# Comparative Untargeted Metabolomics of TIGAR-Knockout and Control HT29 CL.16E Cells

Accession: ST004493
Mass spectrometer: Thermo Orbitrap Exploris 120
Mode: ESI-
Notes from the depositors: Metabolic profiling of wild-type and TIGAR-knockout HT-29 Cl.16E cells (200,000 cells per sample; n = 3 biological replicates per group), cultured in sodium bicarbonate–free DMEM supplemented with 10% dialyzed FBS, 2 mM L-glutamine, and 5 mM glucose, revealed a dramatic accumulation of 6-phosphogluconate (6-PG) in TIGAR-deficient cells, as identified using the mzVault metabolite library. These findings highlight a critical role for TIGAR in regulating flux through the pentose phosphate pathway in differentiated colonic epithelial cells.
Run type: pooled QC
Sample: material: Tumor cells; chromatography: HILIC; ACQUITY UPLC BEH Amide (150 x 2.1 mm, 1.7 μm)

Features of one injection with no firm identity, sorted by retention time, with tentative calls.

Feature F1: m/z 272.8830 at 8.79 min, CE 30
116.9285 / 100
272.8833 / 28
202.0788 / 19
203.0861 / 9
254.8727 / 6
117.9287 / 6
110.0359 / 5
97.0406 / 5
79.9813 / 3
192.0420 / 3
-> Unknown.

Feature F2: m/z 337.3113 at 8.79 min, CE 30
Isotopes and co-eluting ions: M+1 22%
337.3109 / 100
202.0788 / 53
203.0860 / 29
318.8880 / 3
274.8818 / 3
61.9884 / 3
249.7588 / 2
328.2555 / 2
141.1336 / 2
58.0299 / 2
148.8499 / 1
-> Composition C22H41O2-; not identified further.

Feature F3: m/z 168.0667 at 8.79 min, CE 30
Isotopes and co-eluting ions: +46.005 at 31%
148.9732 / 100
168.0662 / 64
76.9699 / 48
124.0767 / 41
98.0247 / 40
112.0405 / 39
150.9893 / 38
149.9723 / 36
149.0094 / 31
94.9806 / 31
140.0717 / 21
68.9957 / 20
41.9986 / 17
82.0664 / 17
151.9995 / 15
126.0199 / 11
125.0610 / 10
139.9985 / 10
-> Ion formula probably C8H10NO3-. A better scan would help confirm this.

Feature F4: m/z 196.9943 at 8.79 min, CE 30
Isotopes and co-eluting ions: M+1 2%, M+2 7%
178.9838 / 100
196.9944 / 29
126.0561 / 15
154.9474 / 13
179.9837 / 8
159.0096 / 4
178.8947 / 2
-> Candidate ion formulas, none certain: C5H9O4S2- (53% of fragment height). Top candidate: [M-H]- of C5H10O4S2. Assuming C5H9O4S2-: peaks explained: 178.9838 C5H7O3S2-, 154.9474 C2H3O4S2-. Precursor loses H2O to 178.9838, C3H6 to 154.9474.

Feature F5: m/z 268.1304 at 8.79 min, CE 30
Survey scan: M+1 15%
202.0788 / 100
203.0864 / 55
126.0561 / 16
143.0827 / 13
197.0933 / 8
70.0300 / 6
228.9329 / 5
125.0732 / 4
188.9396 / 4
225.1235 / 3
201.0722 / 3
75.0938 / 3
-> Small ions: 143.0827 C6H11N2O2-, 126.0561 C6H8NO2-, 70.0300 C3H4NO-.

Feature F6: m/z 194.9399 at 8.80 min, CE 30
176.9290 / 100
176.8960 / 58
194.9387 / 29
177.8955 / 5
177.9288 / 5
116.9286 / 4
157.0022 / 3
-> Likely inorganic or metal-containing ion. Estimated probability 0.80. The spectrum may be mixed.

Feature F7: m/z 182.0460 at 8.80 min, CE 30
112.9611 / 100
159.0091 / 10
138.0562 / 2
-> Ion formula probably C8H8NO4-. This ion alone may not settle the call. Much of the strong signal is not assigned to this ion. The spectrum may be mixed.

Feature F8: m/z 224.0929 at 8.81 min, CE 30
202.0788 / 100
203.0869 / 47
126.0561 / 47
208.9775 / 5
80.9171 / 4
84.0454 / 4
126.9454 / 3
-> Ion formula probably C11H14NO4-. This ion alone may not settle the call. Much of the strong signal is not assigned to this ion. The spectrum may be mixed.

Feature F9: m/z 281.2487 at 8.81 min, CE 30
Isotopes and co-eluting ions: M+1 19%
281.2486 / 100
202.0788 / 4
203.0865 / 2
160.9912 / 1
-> Ion formula probably C18H33O2-.

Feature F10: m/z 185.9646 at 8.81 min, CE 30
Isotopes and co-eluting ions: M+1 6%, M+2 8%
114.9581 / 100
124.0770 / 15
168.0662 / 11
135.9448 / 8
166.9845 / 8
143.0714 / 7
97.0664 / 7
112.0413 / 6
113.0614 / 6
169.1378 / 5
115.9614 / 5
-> No annotation.

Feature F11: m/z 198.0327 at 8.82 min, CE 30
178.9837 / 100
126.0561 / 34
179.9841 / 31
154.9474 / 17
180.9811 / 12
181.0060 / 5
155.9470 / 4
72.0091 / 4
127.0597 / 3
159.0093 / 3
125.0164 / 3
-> Likely inorganic or metal-containing ion. Estimated probability 0.80. The spectrum may be mixed.

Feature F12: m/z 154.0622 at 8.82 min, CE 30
154.0625 / 100 = C6H8N3O2- precursor
136.9373 / 50
41.9986 / 42 = CNO- loss of C5H8N2O
110.0247 / 42 = C5H4NO2- loss of CH4N2
136.0043 / 29
-> Composition C6H8N3O2-; not identified further. Estimated probability 0.96. The spectrum may be mixed.

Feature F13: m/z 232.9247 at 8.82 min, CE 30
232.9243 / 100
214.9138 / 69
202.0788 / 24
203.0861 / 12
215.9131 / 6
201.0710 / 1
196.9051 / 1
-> Likely inorganic or metal-containing ion. Estimated probability 0.80.

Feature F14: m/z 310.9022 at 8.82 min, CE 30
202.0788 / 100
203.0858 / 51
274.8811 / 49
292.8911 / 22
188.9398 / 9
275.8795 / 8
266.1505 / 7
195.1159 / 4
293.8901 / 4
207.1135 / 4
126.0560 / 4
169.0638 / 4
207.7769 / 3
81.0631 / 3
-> Precursor loses 2 H2O to 274.8811. The spectrum may be mixed.

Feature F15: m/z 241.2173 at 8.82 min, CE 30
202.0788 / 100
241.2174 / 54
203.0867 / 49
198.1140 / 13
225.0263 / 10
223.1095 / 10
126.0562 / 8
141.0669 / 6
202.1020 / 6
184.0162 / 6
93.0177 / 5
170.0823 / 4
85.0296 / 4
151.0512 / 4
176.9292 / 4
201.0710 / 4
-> Ion formula probably C15H29O2-. Much of the strong signal is not assigned to this ion. The spectrum may be mixed.

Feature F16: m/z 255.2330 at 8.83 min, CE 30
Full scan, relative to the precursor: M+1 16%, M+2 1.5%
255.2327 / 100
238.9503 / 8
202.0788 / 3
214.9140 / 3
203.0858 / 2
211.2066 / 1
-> Ion formula probably C16H31O2-.

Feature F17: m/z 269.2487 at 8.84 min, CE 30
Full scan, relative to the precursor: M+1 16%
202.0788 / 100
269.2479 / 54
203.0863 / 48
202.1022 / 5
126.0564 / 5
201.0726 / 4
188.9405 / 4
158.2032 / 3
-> Ion formula probably C17H33O2-. Much of the strong signal is not assigned to this ion.

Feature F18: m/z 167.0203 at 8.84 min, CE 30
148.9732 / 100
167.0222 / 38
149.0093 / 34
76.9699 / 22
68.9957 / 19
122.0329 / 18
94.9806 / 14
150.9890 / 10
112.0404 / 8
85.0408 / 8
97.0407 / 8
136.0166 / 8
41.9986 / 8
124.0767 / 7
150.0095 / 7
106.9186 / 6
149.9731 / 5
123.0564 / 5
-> Precursor loses H2O to 149.0093. Small ions: 112.0404 C5H6NO2-. The spectrum may be mixed.

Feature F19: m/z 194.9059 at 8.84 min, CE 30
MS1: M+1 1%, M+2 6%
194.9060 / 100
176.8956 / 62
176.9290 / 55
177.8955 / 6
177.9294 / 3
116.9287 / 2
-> Likely inorganic or metal-containing ion. Estimated probability 0.80.

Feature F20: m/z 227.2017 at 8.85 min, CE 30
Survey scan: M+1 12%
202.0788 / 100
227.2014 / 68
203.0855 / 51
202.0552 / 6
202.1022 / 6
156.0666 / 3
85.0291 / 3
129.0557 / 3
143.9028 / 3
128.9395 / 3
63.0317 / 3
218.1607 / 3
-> Ion formula probably C14H27O2-. Much of the strong signal is not assigned to this ion.

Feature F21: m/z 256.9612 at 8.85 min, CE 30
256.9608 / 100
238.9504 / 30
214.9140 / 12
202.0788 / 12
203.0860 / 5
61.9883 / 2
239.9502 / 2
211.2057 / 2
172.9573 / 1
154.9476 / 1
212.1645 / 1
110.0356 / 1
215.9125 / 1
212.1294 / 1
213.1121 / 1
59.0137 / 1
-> Likely inorganic or metal-containing ion. Estimated probability 0.80. The spectrum may be mixed.

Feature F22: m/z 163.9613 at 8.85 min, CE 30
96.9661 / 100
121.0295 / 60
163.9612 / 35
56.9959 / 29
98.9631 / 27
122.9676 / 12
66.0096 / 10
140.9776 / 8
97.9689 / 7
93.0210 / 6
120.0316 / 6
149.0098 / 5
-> Likely inorganic or metal-containing ion. Estimated probability 0.80.

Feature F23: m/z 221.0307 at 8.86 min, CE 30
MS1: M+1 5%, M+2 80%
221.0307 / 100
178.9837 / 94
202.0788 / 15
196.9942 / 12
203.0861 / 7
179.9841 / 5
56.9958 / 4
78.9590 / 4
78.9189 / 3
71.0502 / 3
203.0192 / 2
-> Candidate ion formulas, none certain: C7H9O8- (40% of fragment height). Top candidate: [M-H]- of C7H10O8. Precursor loses C3H6 to 178.9837.

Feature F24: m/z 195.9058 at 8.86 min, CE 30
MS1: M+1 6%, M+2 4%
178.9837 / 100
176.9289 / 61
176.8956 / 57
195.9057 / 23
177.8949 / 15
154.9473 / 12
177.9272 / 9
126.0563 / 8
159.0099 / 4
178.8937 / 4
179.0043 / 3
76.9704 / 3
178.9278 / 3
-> Likely inorganic or metal-containing ion. Estimated probability 0.80.

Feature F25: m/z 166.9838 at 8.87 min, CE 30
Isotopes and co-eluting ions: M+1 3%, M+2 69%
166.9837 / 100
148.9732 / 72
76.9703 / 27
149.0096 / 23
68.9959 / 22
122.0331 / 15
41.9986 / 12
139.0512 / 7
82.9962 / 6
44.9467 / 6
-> Likely inorganic or metal-containing ion. Estimated probability 0.80.
